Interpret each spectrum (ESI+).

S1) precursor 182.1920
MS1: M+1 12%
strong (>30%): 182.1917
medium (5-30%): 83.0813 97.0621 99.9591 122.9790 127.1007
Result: Ion formula C12H24N+; adduct and structure open. This scan alone may not settle the call. RT = 3.1 min CE 15.

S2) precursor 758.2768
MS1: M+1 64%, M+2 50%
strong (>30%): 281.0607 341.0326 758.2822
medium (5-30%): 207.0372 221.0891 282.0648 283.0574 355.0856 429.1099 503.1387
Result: Formula candidates: C41H44NO13+ (100% of fragment height). RT = 3.2 min CE 15.

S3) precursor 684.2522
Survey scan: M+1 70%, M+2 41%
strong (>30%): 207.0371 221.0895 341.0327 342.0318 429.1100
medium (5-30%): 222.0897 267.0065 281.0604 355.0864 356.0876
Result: Formula candidates: C31H42NO16+ (100% of fragment height). RT = 3.1 min CE 15.

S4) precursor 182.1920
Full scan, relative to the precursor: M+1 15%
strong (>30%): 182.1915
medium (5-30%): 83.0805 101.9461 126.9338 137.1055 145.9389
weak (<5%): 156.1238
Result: Ion formula C12H24N+; adduct and structure open. This scan alone may not settle the call. RT = 3.2 min CE 15.

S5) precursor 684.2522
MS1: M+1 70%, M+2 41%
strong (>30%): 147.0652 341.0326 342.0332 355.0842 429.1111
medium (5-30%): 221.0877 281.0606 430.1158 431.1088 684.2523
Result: Formula candidates: C31H42NO16+ (97% of fragment height). RT = 3.1 min CE 15.

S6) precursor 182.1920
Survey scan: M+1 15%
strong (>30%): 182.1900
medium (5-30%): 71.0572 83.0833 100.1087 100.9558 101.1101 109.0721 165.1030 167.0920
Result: Ion formula C12H24N+; adduct and structure open. This scan alone may not settle the call. RT = 3.2 min CE 15.

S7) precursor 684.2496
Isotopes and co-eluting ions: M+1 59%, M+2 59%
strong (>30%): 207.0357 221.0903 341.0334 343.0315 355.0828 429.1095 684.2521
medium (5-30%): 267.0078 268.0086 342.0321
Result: Formula candidates: C31H42NO16+ (97% of fragment height). RT = 3.1 min CE 15.

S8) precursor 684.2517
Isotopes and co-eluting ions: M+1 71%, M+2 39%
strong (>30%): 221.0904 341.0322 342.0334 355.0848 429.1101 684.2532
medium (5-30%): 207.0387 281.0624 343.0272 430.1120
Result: Formula candidates: C31H42NO16+ (96% of fragment height). RT = 3.0 min CE 15.

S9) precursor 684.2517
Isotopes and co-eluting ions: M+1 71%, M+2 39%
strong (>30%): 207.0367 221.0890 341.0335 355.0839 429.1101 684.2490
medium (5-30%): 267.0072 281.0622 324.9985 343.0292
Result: Formula candidates: C31H42NO16+ (92% of fragment height). RT = 3.0 min CE 15.

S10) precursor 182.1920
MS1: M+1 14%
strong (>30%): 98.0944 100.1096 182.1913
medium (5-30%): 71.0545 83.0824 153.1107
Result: Ion formula C12H24N+; adduct and structure open. This scan alone may not settle the call. RT = 3.1 min CE 15.

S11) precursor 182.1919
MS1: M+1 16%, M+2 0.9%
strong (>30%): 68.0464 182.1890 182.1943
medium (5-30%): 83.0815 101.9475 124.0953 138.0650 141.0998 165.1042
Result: Ion formula C12H24N+; adduct and structure open. This scan alone may not settle the call. RT = 3.1 min CE 15.

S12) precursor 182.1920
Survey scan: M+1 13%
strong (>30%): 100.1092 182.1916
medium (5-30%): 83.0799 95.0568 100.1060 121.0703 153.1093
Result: Ion formula C12H24N+; adduct and structure open. This scan alone may not settle the call. RT = 3.1 min CE 15.

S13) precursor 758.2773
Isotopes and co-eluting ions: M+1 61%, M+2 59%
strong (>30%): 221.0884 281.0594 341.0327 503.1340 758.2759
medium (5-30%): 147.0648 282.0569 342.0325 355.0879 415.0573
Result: Formula candidates: C41H44NO13+ (97% of fragment height). RT = 3.2 min CE 15.

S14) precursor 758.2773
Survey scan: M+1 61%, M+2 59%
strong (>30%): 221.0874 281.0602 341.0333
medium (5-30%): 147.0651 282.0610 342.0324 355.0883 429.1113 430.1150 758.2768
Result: Formula candidates: C41H44NO13+ (96% of fragment height). RT = 3.2 min CE 15.

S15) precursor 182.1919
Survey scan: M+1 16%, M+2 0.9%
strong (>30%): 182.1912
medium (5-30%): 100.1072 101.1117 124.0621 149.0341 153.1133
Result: Ion formula C12H24N+; adduct and structure open. This scan alone may not settle the call. RT = 3.1 min CE 15.

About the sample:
MS platform: Waters SYNAPT G2-S
